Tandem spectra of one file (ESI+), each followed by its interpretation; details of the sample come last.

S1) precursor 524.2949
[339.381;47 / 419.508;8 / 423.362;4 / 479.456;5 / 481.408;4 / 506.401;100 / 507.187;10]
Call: Ion formula C24H47NO9P+; adduct and structure open. A better scan would help confirm this. Some main peaks are unassigned, so the spectrum may be mixed. Retention time: 17.6 min.

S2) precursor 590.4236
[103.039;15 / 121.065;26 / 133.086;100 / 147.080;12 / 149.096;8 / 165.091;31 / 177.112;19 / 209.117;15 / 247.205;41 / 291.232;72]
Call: Tentatively CCCCCCCCCc1ccc(OCCOCCOCCOCCOCCOCCOCCOCCO)cc1 or a related isomer (C31H56O9, [M+NH4]+). Confidence 0.52. Retention time: 17.3 min.
Chance of each structure for C31H56O9 [M+NH4]+: CCCCCCCCCc1ccc(OCCOCCOCCOCCOCCOCCOCCOCCO)cc1, p=0.26; CCCCCCC(C)(C)c1ccc(OCCOCCOCCOCCOCCOCCOCCOCCO)cc1, p=0.11; something else, p=0.63
Peaks: 103.039: C4H7O3+; 121.065: C8H9O+; 147.080: C10H11O+; 149.096: C10H13O+; 165.091: C10H13O2+; 209.117: C12H17O3+; 247.205: C17H27O+; 291.232: C19H31O2+

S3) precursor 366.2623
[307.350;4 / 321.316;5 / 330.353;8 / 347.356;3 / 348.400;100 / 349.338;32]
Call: Best ion formula, uncertain: C21H36NO4+. A better scan would help confirm this. Some main peaks are unassigned, so the spectrum may be mixed. Retention time: 17.1 min.

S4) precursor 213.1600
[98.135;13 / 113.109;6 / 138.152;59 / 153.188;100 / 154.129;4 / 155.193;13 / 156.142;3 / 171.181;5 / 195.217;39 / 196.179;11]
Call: Ion formula C11H21N2O2+; adduct and structure open. A better scan would help confirm this. Some main peaks are unassigned, so the spectrum may be mixed. Retention time: 17.3 min.

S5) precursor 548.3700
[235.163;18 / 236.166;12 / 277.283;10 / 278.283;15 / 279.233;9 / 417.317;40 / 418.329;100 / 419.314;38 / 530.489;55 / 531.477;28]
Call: Best ion formula, uncertain: C28H55NO7P+. A better scan would help confirm this. Retention time: 16.8 min.

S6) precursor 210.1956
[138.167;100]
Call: Ion formula C12H24N3+; adduct and structure open. A better scan would help confirm this. Some main peaks are unassigned, so the spectrum may be mixed. Retention time: 17.3 min.

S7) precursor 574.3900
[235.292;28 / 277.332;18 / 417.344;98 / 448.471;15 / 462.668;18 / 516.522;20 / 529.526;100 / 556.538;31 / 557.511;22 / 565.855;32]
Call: Best ion formula, uncertain: C30H56NO9+. A better scan would help confirm this. Some main peaks are unassigned, so the spectrum may be mixed. Retention time: 17.0 min.

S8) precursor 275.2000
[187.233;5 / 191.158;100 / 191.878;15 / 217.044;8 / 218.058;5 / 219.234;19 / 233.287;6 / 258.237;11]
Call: Best ion formula, uncertain: C18H27O2+. A better scan would help confirm this. Some main peaks are unassigned, so the spectrum may be mixed. Retention time: 17.0 min.

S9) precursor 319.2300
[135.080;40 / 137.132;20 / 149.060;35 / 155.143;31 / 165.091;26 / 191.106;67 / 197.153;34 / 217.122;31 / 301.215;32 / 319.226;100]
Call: Formula: undetermined. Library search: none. Retention time: 16.8 min.

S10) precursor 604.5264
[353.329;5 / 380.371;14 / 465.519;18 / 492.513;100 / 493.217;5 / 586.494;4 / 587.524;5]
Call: Ranked ion formulas (unconfirmed): C38H70NO4+ 0.37. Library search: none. Retention time: 17.5 min.

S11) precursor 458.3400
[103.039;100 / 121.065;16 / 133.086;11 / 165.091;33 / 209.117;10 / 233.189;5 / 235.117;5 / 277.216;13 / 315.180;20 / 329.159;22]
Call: By mass alone: 103.039 C4H7O3+. Ranked ion formulas (unconfirmed): C25H49NO4P+ 0.10. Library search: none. Retention time: 17.7 min.

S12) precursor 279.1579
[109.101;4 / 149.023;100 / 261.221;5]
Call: Tentatively Dibutyl phthalate, CCCCOC(=O)c1ccccc1C(=O)OCCCC or a related isomer (C16H22O4, [M+H]+). Confidence 0.51. Retention time: 17.5 min.
Chance of each structure for C16H22O4 [M+H]+: Dibutyl phthalate, CCCCOC(=O)c1ccccc1C(=O)OCCCC, p=0.51; Diisobutyl phthalate, CC(C)COC(=O)c1ccccc1C(=O)OCC(C)C, p=0.07; MEHP, CCCCC(CC)COC(=O)c1ccccc1C(=O)O, p=0.05; something else, p=0.37
Peaks: 149.023: C8H5O3+

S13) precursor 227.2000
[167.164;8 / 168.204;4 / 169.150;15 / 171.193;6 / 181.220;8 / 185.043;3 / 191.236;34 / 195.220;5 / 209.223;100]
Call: Best ion formula, uncertain: C14H27O2+. A better scan would help confirm this. Some main peaks are unassigned, so the spectrum may be mixed. Retention time: 17.1 min.

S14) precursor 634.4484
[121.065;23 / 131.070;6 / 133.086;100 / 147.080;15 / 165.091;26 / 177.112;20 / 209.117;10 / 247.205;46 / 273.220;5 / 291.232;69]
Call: Tentatively Nonoxynol-9, CCCCCCCCCc1ccc(OCCOCCOCCOCCOCCOCCOCCOCCOCCO)cc1 (C33H60O10, [M+NH4]+). Class: Phenol ethers. Confidence 0.66. Retention time: 17.0 min.
Chance of each structure for C33H60O10 [M+NH4]+: Nonoxynol-9, CCCCCCCCCc1ccc(OCCOCCOCCOCCOCCOCCOCCOCCOCCO)cc1, p=0.66; CCC(C)CC(C)(CC)c1ccc(OCCOCCOCCOCCOCCOCCOCCOCCOCCO)cc1, p=0.06; CCC(C)CCC(CC)c1ccc(OCCOCCOCCOCCOCCOCCOCCOCCOCCO)cc1, p=0.05; CCCCCCC(C)(C)c1ccc(OCCOCCOCCOCCOCCOCCOCCOCCOCCO)cc1, p=0.04; something else, p=0.19
Peaks: 121.065: C8H9O+; 131.070: C6H11O3+; 133.086: C6H13O3+; 147.080: C10H11O+; 165.091: C10H13O2+; 177.112: C8H17O4+; 209.117: C12H17O3+; 247.205: C17H27O+; 273.220: C19H29O+; 291.232: C19H31O2+

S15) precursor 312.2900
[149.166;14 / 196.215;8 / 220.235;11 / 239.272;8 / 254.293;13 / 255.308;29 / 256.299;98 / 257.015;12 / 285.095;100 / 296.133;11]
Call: Best ion formula, uncertain: C19H38NO2+. Some main peaks are unassigned, so the spectrum may be mixed. Retention time: 17.2 min.

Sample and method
Organism or sample type: Homo sapiens
Acquired on: LTQ Orbitrap Velos
Material: primary human airway epithelial cells
Method: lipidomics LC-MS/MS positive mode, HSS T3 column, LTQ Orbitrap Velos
Time: 48 h
Treatment: mock infection
Title: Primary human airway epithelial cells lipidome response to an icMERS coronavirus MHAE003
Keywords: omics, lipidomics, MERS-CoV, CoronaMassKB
